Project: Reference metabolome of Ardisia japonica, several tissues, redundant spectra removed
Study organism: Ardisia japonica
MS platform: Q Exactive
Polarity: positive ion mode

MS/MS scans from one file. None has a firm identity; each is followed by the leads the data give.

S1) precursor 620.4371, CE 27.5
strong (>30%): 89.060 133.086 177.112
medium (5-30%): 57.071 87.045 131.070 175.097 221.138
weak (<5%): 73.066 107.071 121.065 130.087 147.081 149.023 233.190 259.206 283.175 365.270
Tentatively CCCCCCCCc1ccc(OCCOCCOCCOCCOCCOCCOCCOCCOCCO)cc1 or a related isomer (C32H58O10, [M+NH4]+). Class: Benzene and substituted derivatives. (p = 0.51).
Peaks:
- 221.138 = C10H21O5+
- 177.112 = C8H17O4+
- 175.097 = C8H15O4+
- 133.086 = C6H13O3+
- 131.070 = C6H11O3+
- 89.060 = C4H9O2+
- 87.045 = C4H7O2+
- 57.071 = C4H9+
Candidates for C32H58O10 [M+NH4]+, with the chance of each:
- Igepal CA, CC(C)(C)CC(C)(C)c1ccc(OCCOCCOCCOCCOCCOCCOCCOCCOCCO)cc1 (30%)
- CCCCCCCCc1ccc(OCCOCCOCCOCCOCCOCCOCCOCCOCCO)cc1 (14%)
- not listed (56%)

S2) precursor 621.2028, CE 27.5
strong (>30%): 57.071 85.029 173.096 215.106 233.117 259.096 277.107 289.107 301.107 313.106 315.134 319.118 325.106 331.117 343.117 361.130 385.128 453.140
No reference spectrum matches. No confident formula. Small ions: 85.029 C4H5O2+.

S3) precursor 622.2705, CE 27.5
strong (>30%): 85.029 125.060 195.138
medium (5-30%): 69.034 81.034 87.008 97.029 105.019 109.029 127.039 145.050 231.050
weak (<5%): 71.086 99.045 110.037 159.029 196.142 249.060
C27H44NO15+; most likely C27H40O15 as [M+NH4]+. No structure assigned. (p = 0.76).
Peaks:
- 249.060 = C9H13O8+
- 231.050 = C9H11O7+
- 195.138 = C12H19O2+
- 159.029 = C6H7O5+
- 145.050 = C6H9O4+
- 127.039 = C6H7O3+
- 125.060 = C7H9O2+
- 109.029 = C6H5O2+
- 105.019 = C3H5O4+
- 99.045 = C5H7O2+
- 97.029 = C5H5O2+
- 87.008 = C3H3O3+
- 85.029 = C4H5O2+
- 81.034 = C5H5O+
- 69.034 = C4H5O+

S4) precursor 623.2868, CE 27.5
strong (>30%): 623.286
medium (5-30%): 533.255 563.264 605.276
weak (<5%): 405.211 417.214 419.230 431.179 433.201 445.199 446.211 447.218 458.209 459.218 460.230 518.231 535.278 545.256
Tentative composition C36H39N4O6+. (p = 0.63).
Peaks:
- 623.286 = C36H39N4O6+ precursor
- 605.276 = C36H37N4O5+ (H2O lost)
- 563.264 = C34H35N4O4+ (C2H4O2 lost)
- 545.256 = C34H33N4O3+ (C2H6O3 lost)
- 533.255 = C33H33N4O3+ (C3H6O3 lost)
- 518.231 = C32H30N4O3+•
- 458.209 = C27H28N3O4+
- 446.211 = C31H28NO2+
- 445.199 = C26H27N3O4+•
- 431.179 = C34H23+
- 419.230 = C21H31N4O5+
- 417.214 = C21H29N4O5+

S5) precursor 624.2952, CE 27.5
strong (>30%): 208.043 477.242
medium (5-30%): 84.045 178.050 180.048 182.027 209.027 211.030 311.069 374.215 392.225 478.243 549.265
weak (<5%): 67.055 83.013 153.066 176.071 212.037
Tentative composition C30H46N3O9S+. Class: Carboxylic acids and derivatives. (p = 0.60).
Peaks:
- 549.265 = C28H41N2O7S+ (C2H5NO2 lost)
- 477.242 = C25H37N2O5S+
- 392.225 = C22H34NO3S+
- 212.037 = C9H10NO3S+
- 209.027 = C10H9O3S+
- 208.043 = C10H10NO2S+
- 182.027 = C8H8NO2S+
- 180.048 = C9H10NOS+
- 178.050 = C9H8NO3+
- 176.071 = C10H10NO2+
- 153.066 = C7H9N2O2+
- 84.045 = C4H6NO+
- 83.013 = C4H3O2+
- 67.055 = C5H7+

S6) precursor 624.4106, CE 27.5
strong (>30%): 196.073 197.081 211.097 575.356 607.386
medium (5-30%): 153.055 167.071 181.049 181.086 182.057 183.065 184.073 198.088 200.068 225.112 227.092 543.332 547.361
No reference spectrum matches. Ranked ion formulas (unconfirmed): C34H58NO9+, score 0.88. The first would be C34H54O9 as [M+NH4]+. If C34H58NO9+: assigned ions: 607.386 C34H55O9+, 543.332 C32H47O7+, 227.092 C11H15O5+, 225.112 C12H17O4+, 211.097 C11H15O4+, 197.081 C10H13O4+, 183.065 C9H11O4+, 181.086 C10H13O3+, 181.049 C9H9O4+, 167.071 C9H11O3+, 153.055 C8H9O3+. Neutral losses: NH3 to 607.386.

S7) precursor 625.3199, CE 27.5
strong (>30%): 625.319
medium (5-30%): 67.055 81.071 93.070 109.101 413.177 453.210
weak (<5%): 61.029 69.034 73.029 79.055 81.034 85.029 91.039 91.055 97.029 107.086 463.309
Tentative composition C30H50NaO12+. (p = 0.65).
Peaks:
- 625.319 = C30H50NaO12+ precursor
- 453.210 = C21H34NaO9+
- 413.177 = C18H30NaO9+
- 109.101 = C8H13+
- 107.086 = C8H11+
- 97.029 = C5H5O2+
- 93.070 = C7H9+
- 91.055 = C7H7+
- 91.039 = C3H7O3+
- 85.029 = C4H5O2+
- 81.071 = C6H9+
- 81.034 = C5H5O+
- 79.055 = C6H7+
- 73.029 = C3H5O2+
- 69.034 = C4H5O+
- 67.055 = C5H7+
- 61.029 = C2H5O2+

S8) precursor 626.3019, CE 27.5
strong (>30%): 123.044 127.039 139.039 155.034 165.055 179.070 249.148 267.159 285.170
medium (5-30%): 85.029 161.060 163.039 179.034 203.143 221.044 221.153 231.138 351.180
C27H48NO15+; most likely C27H44O15 as [M+NH4]+. No structure assigned. (p = 0.84).
Peaks:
- 285.170 = C15H25O5+
- 267.159 = C15H23O4+
- 249.148 = C15H21O3+
- 231.138 = C15H19O2+
- 221.153 = C14H21O2+
- 221.044 = C11H9O5+
- 203.143 = C14H19O+
- 179.070 = C10H11O3+
- 179.034 = C9H7O4+
- 165.055 = C9H9O3+
- 163.039 = C9H7O3+
- 161.060 = C10H9O2+
- 155.034 = C7H7O4+
- 139.039 = C7H7O3+
- 127.039 = C6H7O3+
- 123.044 = C7H7O2+
- 85.029 = C4H5O2+
Candidates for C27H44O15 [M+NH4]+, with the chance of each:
- CC1CCC2C(C)C(OC3OC(CO)C(OC4OC(CO)C(O)C(O)C4O)C(O)C3O)OC3OC4(C)CCC1C32OO4 (20%)
- CC1CCC2C(C)C(OC3C(CO)OC(OC4C(CO)OC(O)C(O)C4O)C(O)C3O)OC3OC4(C)CCC1C32OO4 (6%)
- not listed (74%)
